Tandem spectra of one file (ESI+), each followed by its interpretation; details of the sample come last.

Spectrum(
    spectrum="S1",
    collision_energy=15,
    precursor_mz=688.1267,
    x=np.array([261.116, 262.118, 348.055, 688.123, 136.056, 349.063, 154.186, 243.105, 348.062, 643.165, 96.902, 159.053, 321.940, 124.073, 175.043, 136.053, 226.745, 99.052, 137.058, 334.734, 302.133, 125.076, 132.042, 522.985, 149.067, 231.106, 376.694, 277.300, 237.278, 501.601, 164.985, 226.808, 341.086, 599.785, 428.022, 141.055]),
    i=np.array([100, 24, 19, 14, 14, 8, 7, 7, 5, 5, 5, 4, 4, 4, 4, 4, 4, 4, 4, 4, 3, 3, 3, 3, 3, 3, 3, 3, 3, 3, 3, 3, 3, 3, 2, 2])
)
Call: No formula scored well. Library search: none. RT = 5.2 min

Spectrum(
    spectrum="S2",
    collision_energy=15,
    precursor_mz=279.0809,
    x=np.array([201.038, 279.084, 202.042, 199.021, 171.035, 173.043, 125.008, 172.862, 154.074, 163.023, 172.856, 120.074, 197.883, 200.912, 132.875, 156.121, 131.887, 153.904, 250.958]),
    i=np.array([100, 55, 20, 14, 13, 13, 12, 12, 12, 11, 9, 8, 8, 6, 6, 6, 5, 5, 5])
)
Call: Candidate ion formulas, none certain: C9H15N2O8+, score 0.10. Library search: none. RT = 5.3 min

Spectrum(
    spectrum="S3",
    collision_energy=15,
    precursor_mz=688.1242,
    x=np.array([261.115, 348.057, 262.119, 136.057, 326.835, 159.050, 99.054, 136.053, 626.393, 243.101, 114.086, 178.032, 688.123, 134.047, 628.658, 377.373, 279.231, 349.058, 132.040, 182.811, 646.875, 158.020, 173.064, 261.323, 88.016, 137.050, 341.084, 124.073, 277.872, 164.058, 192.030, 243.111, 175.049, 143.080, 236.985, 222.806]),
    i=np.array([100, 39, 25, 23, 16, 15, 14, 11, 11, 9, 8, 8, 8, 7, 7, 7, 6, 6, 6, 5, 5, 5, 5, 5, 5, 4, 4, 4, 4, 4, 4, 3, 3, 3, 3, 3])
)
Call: No formula scored well. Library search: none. RT = 5.2 min

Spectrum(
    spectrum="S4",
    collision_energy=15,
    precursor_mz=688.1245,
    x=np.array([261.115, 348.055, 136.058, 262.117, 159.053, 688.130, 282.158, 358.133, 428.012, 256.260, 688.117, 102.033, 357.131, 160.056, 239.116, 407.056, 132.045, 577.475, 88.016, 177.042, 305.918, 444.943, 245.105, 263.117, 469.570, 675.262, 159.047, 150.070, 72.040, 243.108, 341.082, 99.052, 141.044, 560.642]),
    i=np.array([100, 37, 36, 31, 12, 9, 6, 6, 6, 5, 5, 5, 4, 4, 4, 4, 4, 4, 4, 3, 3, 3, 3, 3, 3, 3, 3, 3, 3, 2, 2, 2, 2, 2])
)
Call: No formula scored well. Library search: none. RT = 5.3 min

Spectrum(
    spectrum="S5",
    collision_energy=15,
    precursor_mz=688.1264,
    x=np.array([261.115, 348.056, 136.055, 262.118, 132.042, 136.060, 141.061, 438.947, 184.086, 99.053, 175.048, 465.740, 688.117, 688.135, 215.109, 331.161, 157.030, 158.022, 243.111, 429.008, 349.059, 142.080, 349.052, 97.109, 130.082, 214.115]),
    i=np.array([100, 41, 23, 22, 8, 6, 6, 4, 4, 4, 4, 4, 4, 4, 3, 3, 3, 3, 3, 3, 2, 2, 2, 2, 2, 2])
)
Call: No formula scored well. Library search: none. RT = 5.5 min

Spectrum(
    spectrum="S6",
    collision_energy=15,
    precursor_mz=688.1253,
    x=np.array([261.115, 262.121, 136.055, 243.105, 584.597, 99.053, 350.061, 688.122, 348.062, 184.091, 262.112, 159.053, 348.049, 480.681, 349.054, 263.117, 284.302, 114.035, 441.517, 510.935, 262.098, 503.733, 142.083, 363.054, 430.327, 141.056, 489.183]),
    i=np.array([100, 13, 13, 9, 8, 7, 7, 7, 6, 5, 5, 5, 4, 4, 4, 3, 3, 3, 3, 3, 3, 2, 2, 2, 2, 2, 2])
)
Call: No formula scored well. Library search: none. RT = 5.3 min

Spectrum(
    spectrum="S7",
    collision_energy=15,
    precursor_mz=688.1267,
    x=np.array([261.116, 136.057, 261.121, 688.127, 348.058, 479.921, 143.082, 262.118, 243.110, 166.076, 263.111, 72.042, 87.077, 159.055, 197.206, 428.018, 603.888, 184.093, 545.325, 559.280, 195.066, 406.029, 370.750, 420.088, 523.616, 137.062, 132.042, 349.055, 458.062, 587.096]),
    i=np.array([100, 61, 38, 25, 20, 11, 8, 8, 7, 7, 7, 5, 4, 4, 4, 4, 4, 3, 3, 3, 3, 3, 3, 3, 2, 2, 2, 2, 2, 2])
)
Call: No formula scored well. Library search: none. RT = 5.4 min

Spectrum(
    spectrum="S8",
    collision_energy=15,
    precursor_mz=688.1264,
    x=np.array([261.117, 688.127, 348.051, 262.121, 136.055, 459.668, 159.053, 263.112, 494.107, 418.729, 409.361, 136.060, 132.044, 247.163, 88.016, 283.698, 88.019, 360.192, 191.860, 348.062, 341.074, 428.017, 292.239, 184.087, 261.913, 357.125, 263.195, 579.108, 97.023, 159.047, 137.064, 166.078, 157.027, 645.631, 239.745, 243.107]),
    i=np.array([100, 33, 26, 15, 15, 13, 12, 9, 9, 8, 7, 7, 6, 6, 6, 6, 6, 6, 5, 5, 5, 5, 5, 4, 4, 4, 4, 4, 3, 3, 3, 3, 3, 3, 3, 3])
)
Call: No formula scored well. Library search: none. RT = 5.1 min

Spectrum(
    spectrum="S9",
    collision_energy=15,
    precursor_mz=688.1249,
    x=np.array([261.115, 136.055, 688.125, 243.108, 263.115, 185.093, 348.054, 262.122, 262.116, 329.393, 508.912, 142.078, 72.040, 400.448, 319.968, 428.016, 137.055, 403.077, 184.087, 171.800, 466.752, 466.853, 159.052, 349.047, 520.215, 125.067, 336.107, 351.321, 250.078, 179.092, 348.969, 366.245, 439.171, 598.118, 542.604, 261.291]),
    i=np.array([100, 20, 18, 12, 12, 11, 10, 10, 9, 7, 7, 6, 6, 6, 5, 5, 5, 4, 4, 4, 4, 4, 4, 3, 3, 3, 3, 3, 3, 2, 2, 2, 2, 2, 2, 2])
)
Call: No formula scored well. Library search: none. RT = 5.4 min

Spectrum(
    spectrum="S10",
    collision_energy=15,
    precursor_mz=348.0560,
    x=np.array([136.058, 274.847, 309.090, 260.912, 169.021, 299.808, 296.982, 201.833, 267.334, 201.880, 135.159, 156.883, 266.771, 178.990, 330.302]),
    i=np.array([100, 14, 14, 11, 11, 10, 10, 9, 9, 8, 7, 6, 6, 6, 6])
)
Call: Candidate ion formulas, none certain: C9H16N3NaO8P+, score 0.08. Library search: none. RT = 5.4 min

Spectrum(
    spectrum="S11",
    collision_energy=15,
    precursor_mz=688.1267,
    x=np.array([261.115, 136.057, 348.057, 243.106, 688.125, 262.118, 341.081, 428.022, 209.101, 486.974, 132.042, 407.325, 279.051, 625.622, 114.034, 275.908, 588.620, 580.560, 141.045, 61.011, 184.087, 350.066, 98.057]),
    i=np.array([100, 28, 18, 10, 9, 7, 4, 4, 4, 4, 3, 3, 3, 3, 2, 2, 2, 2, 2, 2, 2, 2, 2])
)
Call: Candidate ion formulas, none certain: C38H28NO8P2+, score 0.29. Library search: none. RT = 5.3 min

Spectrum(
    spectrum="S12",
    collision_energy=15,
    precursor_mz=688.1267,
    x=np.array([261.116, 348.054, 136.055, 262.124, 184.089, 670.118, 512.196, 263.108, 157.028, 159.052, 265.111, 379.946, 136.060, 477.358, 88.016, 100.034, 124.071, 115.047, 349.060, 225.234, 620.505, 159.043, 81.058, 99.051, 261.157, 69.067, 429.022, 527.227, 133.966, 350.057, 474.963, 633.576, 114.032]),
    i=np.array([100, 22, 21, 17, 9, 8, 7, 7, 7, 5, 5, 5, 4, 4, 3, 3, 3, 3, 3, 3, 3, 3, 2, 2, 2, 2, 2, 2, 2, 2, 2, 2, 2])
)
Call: No formula scored well. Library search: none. RT = 5.3 min

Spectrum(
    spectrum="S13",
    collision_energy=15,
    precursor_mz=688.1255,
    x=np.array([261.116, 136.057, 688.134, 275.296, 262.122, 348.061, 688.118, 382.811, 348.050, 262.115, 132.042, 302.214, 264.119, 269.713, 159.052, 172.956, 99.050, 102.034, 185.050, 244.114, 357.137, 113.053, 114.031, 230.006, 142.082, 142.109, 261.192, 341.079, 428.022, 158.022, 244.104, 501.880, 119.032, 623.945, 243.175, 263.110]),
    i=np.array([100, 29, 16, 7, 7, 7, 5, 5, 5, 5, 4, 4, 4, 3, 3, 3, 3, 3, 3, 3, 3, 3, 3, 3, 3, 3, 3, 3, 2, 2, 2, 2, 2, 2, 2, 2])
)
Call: No formula scored well. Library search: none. RT = 5.5 min

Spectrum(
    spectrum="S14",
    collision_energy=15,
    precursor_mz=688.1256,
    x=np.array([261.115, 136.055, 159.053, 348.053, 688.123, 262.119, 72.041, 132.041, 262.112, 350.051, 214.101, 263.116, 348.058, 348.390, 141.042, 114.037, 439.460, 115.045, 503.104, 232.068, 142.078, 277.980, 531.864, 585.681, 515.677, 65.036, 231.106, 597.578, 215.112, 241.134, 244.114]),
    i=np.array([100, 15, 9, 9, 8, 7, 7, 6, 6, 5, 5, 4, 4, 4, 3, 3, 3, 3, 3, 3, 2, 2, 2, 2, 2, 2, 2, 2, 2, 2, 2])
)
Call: No formula scored well. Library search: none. RT = 5.2 min

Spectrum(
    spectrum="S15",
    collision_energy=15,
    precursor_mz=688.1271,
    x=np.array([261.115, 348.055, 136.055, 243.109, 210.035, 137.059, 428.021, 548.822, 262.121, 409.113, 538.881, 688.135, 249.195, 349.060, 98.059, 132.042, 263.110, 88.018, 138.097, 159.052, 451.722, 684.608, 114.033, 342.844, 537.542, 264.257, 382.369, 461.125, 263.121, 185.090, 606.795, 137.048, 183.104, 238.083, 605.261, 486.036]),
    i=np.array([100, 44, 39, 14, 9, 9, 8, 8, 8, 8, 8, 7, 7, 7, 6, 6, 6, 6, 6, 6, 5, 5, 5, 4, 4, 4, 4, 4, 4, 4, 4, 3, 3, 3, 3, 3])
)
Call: No formula scored well. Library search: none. RT = 5.2 min

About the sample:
Mass spectrometer: Waters SYNAPT G2-S
